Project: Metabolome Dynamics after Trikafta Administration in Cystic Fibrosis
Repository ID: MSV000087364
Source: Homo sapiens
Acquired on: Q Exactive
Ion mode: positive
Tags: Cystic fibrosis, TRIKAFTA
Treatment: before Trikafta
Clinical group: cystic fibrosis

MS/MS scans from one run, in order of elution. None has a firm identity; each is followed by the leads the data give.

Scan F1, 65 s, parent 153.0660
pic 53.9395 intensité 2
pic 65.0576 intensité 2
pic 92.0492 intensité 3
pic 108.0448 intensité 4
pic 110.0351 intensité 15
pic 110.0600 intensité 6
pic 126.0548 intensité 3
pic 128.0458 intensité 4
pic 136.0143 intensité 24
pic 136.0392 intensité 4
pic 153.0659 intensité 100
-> Composition C7H9N2O2+; not identified further.

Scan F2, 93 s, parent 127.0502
pic 71.0491 intensité 3 C4H7O+
pic 81.0699 intensité 5
pic 82.0289 intensité 5 C4H4NO+
pic 84.0445 intensité 11 C4H6NO+
pic 109.0286 intensité 5
pic 109.0396 intensité 10 C5H5N2O+
pic 110.0238 intensité 25 C5H4NO2+
pic 127.0502 intensité 100 C5H7N2O2+ (precursor)
-> Likely Thymine, Cc1cnc(O)nc1O (C5H6N2O2, [M+H]+). Estimated probability 0.88.
Possible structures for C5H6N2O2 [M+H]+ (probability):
- Thymine, Cc1cnc(O)nc1O (88%)
- none of these (12%)

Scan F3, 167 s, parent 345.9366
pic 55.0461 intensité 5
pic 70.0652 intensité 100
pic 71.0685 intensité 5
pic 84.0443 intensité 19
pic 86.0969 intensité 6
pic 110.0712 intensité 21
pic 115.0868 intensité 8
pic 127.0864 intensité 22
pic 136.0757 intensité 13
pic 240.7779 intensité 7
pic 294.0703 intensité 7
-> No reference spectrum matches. No formula scored well. By mass alone: 136.0757 C8H10NO+, 127.0864 C6H11N2O+, 115.0868 C5H11N2O+, 110.0712 C5H8N3+, 86.0969 C5H12N+, 84.0443 C4H6NO+, 70.0652 C4H8N+. Often a marker: 110.0712 (histidine immonium), 84.0443 (glutamate or glutamine fragment), 70.0652 (proline immonium); isomers are possible.

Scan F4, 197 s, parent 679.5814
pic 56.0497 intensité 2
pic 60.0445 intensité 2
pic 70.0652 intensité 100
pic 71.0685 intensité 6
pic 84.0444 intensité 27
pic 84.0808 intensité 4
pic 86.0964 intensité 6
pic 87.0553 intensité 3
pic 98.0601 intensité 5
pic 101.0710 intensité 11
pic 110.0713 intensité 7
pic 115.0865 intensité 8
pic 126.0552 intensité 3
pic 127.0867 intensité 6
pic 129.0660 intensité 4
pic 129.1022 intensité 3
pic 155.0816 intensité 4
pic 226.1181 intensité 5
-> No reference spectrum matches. No formula scored well. By mass alone: 127.0867 C6H11N2O+, 115.0865 C5H11N2O+, 110.0713 C5H8N3+, 101.0710 C4H9N2O+, 86.0964 C5H12N+, 84.0444 C4H6NO+, 70.0652 C4H8N+. Often a marker: 84.0444 (glutamate or glutamine fragment), 70.0652 (proline immonium); isomers are possible.

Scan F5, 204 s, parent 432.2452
pic 60.0446 intensité 20 C2H6NO+
pic 70.0650 intensité 19 C4H8N+
pic 72.0808 intensité 100 C4H10N+
pic 83.0603 intensité 36 C4H7N2+
pic 84.0445 intensité 58 C4H6NO+
pic 86.0964 intensité 13 C5H12N+
pic 87.0552 intensité 17 C3H7N2O+
pic 101.0710 intensité 73 C4H9N2O+
pic 114.0913 intensité 18 C6H12NO+
pic 118.0859 intensité 15 C5H12NO2+
pic 159.1127 intensité 78 C7H15N2O2+
pic 183.1130 intensité 30 C9H15N2O2+
pic 187.1075 intensité 36 C8H15N2O3+
pic 228.1346 intensité 70 C10H18N3O3+
pic 229.1179 intensité 48 C10H17N2O4+
pic 229.1545 intensité 12 C11H21N2O3+
pic 246.1446 intensité 47 C10H20N3O4+
pic 315.1667 intensité 27 C13H23N4O5+
-> Ion formula probably C18H34N5O7+. Estimated probability 0.77.

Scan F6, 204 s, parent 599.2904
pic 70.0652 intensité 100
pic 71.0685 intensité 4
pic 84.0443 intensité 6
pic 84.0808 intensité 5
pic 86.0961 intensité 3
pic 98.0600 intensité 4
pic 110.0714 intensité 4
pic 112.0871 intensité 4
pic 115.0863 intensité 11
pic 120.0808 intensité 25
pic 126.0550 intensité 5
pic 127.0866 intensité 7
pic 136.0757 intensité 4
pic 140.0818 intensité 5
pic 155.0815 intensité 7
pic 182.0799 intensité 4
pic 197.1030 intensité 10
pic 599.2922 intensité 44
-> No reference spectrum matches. No formula scored well. By mass alone: 155.0815 C7H11N2O2+, 127.0866 C6H11N2O+, 120.0808 C8H10N+, 115.0863 C5H11N2O+, 84.0808 C5H10N+, 84.0443 C4H6NO+, 70.0652 C4H8N+. Often a marker: 120.0808 (phenylalanine immonium), 70.0652 (proline immonium); isomers are possible.

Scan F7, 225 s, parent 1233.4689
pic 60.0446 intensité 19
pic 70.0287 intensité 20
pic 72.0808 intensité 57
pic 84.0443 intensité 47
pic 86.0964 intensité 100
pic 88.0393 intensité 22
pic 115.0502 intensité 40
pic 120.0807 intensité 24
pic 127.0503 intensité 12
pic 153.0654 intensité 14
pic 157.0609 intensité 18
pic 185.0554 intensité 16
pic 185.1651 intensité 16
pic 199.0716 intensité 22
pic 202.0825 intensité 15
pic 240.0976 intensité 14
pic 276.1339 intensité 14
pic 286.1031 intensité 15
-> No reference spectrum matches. No formula scored well. By mass alone: 157.0609 C6H9N2O3+, 127.0503 C5H7N2O2+, 120.0807 C8H10N+, 115.0502 C4H7N2O2+, 88.0393 C3H6NO2+, 86.0964 C5H12N+, 84.0443 C4H6NO+, 72.0808 C4H10N+, 70.0287 C3H4NO+, 60.0446 C2H6NO+. Often a marker: 120.0807 (phenylalanine immonium), 86.0964 (leucine or isoleucine immonium), 84.0443 (glutamate or glutamine fragment); isomers are possible.

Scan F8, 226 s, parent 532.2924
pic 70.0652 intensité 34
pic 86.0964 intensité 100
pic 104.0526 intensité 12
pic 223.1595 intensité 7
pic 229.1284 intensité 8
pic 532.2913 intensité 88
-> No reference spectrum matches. No formula scored well. By mass alone: 86.0964 C5H12N+, 70.0652 C4H8N+. Often a marker: 86.0964 (leucine or isoleucine immonium), 70.0652 (proline immonium); isomers are possible.

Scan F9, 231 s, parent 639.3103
pic 70.0652 intensité 100 C4H8N+
pic 84.0444 intensité 22 C4H6NO+
pic 86.0964 intensité 6 C5H12N+
pic 101.0709 intensité 8 C4H9N2O+
pic 124.1319 intensité 5
pic 183.0763 intensité 8 C8H11N2O3+
pic 217.1170 intensité 24 C8H14N6Na+
pic 266.1125 intensité 13
-> Ion formula probably C30H44N6NaO8+. Another ion of the same compound would help confirm this. Estimated probability 0.57.

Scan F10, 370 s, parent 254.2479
pic 55.0544 intensité 11 C4H7+
pic 56.0496 intensité 15 C3H6N+
pic 57.9684 intensité 5
pic 62.9387 intensité 5
pic 67.0542 intensité 13 C5H7+
pic 69.0699 intensité 11 C5H9+
pic 73.0283 intensité 7
pic 83.0854 intensité 7 C6H11+
pic 224.2385 intensité 11
pic 254.2478 intensité 100 C16H32NO+ (precursor)
-> Likely formula C16H31NO ([M+H]+, ion C16H32NO+). Estimated probability 0.83.

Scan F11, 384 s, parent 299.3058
pic 55.0546 intensité 3
pic 57.0701 intensité 19 C4H9+
pic 69.0699 intensité 3
pic 71.0855 intensité 11 C5H11+
pic 72.0808 intensité 100 C4H10N+
pic 81.0698 intensité 8 C6H9+
pic 85.1014 intensité 6 C6H13+
pic 95.0854 intensité 7 C7H11+
pic 98.8637 intensité 3
pic 109.1015 intensité 5 C8H13+
pic 211.2051 intensité 4 C14H27O+
pic 212.0022 intensité 3
pic 273.1804 intensité 3
pic 282.2788 intensité 72 C18H36NO+
pic 299.3057 intensité 89 C18H39N2O+ (precursor)
-> Likely formula C18H38N2O ([M+H]+, ion C18H39N2O+). Estimated probability 0.98.
Possible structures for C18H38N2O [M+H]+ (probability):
- N-(4-aminobutyl)tetradecanamide, CCCCCCCCCCCCCC(=O)NCCCCN (30%)
- none of these (70%)

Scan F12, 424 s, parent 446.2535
pic 53.9692 intensité 6
pic 79.0542 intensité 7 C6H7+
pic 85.0281 intensité 7 C4H5O2+
pic 107.0856 intensité 21 C8H11+
pic 119.0856 intensité 100 C9H11+
pic 126.1708 intensité 7
pic 135.0806 intensité 28 C9H11O+
pic 155.1180 intensité 7
pic 222.8625 intensité 7
pic 230.8561 intensité 8
pic 329.0323 intensité 7
pic 332.0125 intensité 7
pic 401.2991 intensité 8
-> Likely formula C25H32O6 ([M+NH4]+, ion C25H36NO6+). Estimated probability 0.86.
Possible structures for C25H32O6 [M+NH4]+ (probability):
- Cc1ccc(C2OC(C(O)CO)C3OC(c4ccc(C)c(C)c4)OC(C)C3O2)cc1C (13%)
- Cc1ccc(C2OC3COC(c4ccc(C(C)C)cc4)OC3C(C(O)CO)O2)cc1C (9%)
- Cc1ccc(C2OCC3OC(c4ccc(C(C)C)cc4)OC(C(O)CO)C3O2)cc1C (5%)
- none of these (73%)

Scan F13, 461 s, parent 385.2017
pic 80.9559 intensité 5
pic 95.0105 intensité 10 C3H4NaO2+
pic 144.9929 intensité 30 C3H6NaO3S+
pic 263.1978 intensité 8 C15H28NaO2+
pic 313.1805 intensité 100 C15H30NaO3S+
pic 315.7874 intensité 6
pic 345.9245 intensité 6
pic 385.2013 intensité 67 C18H34NaO5S+ (precursor)
-> Ion formula probably C18H34NaO5S+. Estimated probability 0.71.
Possible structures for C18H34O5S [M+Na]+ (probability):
- CCCCCCCCCCCCOC(=O)CCS(=O)CCC(=O)O (in silico) (13%)
- none of these (87%)

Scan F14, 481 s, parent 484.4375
pic 60.0811 intensité 18 C3H10N+
pic 69.8797 intensité 4
pic 70.8975 intensité 5
pic 73.9502 intensité 5
pic 85.0286 intensité 100 C4H5O2+
pic 134.0487 intensité 7
pic 157.0850 intensité 5 C8H13O3+
pic 262.7938 intensité 5
pic 280.9642 intensité 6
pic 484.4391 intensité 50 C29H58NO4+ (precursor)
-> Composition C29H58NO4+; not identified further. A better scan would help confirm this. Estimated probability 0.92.

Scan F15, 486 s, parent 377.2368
pic 55.0183 intensité 14 C3H3O+
pic 57.0703 intensité 33 C4H9+
pic 58.9955 intensité 5 C2H3S+
pic 71.0858 intensité 23 C5H11+
pic 73.0286 intensité 38 C3H5O2+
pic 77.0058 intensité 12 C2H5OS+
pic 85.1014 intensité 13 C6H13+
pic 86.9903 intensité 2
pic 87.0443 intensité 17 C4H7O2+
pic 99.1171 intensité 3
pic 105.0009 intensité 56 C3H5O2S+
pic 119.0166 intensité 100 C4H7O2S+
pic 123.0115 intensité 5 C3H7O3S+
pic 137.0275 intensité 7 C4H9O3S+
pic 191.0379 intensité 13 C7H11O4S+
pic 345.2117 intensité 2
pic 377.2353 intensité 3 C19H37O5S+ (precursor)
-> Likely formula C19H36O5S ([M+H]+, ion C19H37O5S+). Estimated probability 0.89.
